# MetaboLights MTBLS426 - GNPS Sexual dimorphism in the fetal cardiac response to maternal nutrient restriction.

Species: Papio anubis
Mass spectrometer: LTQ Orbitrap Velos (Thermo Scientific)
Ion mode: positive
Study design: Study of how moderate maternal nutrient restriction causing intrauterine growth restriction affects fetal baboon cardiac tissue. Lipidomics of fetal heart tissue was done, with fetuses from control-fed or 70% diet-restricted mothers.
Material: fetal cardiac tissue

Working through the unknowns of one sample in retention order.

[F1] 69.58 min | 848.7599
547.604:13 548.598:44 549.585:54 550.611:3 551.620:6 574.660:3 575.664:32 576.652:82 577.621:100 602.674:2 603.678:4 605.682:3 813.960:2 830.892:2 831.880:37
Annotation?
Tentative composition C53H100NO6+. What was isolated is the M+2 isotope of that ion.

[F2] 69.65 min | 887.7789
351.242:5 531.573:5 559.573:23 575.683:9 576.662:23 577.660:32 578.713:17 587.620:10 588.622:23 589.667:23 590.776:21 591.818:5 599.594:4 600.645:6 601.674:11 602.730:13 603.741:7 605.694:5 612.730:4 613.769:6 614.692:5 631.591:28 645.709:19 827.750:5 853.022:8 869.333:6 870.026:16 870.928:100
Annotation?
Tentative composition C55H103N2O6+. Another ion of the same compound would help confirm this.

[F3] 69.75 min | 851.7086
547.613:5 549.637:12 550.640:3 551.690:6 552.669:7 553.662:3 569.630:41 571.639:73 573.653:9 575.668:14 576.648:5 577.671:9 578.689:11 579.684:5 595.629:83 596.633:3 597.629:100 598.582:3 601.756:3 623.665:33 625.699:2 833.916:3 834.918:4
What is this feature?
Ion formula C53H96NaO6+; adduct and structure open. A better scan would help confirm this.
